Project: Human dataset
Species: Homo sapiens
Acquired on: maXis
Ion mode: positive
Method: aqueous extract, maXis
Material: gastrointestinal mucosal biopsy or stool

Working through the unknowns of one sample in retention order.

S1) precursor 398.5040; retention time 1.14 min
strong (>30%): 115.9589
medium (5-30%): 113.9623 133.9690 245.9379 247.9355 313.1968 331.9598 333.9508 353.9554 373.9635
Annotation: Likely inorganic or metal-containing ion. A better scan would help confirm this.

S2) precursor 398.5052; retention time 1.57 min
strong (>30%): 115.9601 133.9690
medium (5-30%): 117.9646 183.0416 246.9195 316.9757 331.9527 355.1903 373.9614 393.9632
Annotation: Likely inorganic or metal-containing ion. A better scan would help confirm this.

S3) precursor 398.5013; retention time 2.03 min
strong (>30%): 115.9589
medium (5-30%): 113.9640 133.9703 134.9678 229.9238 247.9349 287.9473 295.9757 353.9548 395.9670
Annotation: Likely inorganic or metal-containing ion. A better scan would help confirm this.

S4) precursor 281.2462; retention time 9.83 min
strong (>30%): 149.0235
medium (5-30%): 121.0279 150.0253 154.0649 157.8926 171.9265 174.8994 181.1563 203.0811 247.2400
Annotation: Ion formula probably C18H33O2+. Much of the strong signal is not assigned to this ion.

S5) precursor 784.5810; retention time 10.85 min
strong (>30%): 184.0724 [C5H15NO4P+]
medium (5-30%): 111.0713 170.0627 173.1300 185.0796 [C9H13O4+] 226.1591 [C16H20N+] 249.9633 343.1309 373.2502 784.5912 [C44H83NO8P+ precursor]
Annotation: Likely formula C44H82NO8P ([M+H]+, ion C44H83NO8P+). Likely class: Glycerophospholipids.

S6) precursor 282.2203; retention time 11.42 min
strong (>30%): 134.0963 [C9H12N+] 282.2209 [C20H28N+ precursor]
medium (5-30%): 135.1017 156.8879 190.8719 200.8672 210.8899 211.1363 212.1379 233.8985
Annotation: Likely formula C20H27N ([M+H]+, ion C20H28N+).
Possible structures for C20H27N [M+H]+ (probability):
  0.20 N-phenyl-4-(2,4,4-trimethylpentan-2-yl)aniline, CC(C)(C)CC(C)(C)c1ccc(Nc2ccccc2)cc1
  0.19 DBDPA, CC(C)(C)c1ccc(Nc2ccc(C(C)(C)C)cc2)cc1
  0.61 something else

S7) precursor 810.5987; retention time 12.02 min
strong (>30%): 184.0728 [C5H15NO4P+]
medium (5-30%): 124.9966 166.0636 185.0740 207.9999 [C5H7NO6P+] 281.1701 366.1456 627.5282 807.5999 810.5923 [C46H85NO8P+ precursor]
Annotation: Likely the lipid PC 38:4 (C46H84NO8P, [M+H]+).

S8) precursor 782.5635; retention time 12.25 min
strong (>30%): 184.0715
medium (5-30%): 125.0011 146.9815 [C2H5NaO4P+] 577.5159 578.5167 599.5042 601.5158 723.4884 [C39H73NaO8P+] 724.4911 [C38H72NNaO8P+] 782.5611 [C42H82NNaO8P+ precursor]
Annotation: Ion formula probably C42H82NNaO8P+. Likely class: Glycerophospholipids.

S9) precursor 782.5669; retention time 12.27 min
strong (>30%): 184.0730 [C5H15NO4P+]
medium (5-30%): 119.0856 [C9H11+] 146.9799 335.3404 517.2794 599.4891 640.5688 723.4841 724.4764 782.5599 [C44H81NO8P+ precursor]
Annotation: Likely formula C44H80NO8P ([M+H]+, ion C44H81NO8P+). Likely class: Glycerophospholipids.

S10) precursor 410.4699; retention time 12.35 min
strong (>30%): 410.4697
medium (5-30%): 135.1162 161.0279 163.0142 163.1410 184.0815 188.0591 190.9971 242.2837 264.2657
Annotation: Ion formula probably C28H60N+.

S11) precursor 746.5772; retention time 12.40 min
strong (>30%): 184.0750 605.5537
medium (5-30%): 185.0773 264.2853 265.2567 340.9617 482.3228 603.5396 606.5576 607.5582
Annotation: Precursor loses C2H8NO4P to 605.5537. No formula scored well. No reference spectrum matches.

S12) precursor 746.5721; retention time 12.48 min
strong (>30%): 184.0740 605.5505 [C39H73O4+] 606.5549 [C35H77NO4P+]
medium (5-30%): 265.2565 267.2738 274.0874 603.5209 603.5543 607.5490 695.0940
Annotation: Ion formula probably C41H81NO8P+. Likely class: Glycerophospholipids.

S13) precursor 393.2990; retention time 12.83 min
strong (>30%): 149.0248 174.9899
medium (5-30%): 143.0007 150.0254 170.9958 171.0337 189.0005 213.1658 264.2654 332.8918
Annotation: Ion formula probably C22H42NaO4+. A better scan would help confirm this. Much of the strong signal is not assigned to this ion.

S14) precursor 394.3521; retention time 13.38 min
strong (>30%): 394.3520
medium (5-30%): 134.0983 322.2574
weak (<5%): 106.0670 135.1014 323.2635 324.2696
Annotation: Ion formula probably C21H48NO5+. The call may need more than this one scan.

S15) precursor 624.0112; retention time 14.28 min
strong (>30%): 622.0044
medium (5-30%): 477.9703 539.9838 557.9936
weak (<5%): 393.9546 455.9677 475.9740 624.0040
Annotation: Likely inorganic or metal-containing ion.

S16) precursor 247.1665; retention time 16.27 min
strong (>30%): 124.0873 [C6H10N3+] 148.0863 [C8H10N3+]
medium (5-30%): 107.0599 [C6H7N2+] 125.0895 165.1122 [C8H13N4+]
weak (<5%): 149.0890 166.1161 189.1142
Annotation: Ion formula probably C12H19N6+.

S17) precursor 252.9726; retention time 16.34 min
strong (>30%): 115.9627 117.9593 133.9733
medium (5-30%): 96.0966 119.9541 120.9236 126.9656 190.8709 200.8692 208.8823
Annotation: Likely inorganic or metal-containing ion. A better scan would help confirm this.

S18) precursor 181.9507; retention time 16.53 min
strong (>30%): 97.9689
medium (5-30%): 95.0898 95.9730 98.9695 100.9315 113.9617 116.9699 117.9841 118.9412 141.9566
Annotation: Likely inorganic or metal-containing ion.

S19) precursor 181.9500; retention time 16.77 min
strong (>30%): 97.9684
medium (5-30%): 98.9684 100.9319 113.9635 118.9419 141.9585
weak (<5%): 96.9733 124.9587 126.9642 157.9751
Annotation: Likely inorganic or metal-containing ion.

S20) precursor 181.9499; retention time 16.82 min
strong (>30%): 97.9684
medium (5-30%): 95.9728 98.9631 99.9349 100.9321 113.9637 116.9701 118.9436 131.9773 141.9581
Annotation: Likely inorganic or metal-containing ion.

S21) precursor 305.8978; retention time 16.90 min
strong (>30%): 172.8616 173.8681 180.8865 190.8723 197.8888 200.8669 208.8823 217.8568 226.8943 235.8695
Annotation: Likely inorganic or metal-containing ion.

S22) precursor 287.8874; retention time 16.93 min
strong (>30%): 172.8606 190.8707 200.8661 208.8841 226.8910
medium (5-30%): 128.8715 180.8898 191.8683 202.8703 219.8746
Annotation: Likely inorganic or metal-containing ion. A better scan would help confirm this.

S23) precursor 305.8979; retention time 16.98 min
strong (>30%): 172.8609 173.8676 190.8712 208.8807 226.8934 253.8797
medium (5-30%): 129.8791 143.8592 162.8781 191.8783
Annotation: Likely inorganic or metal-containing ion.
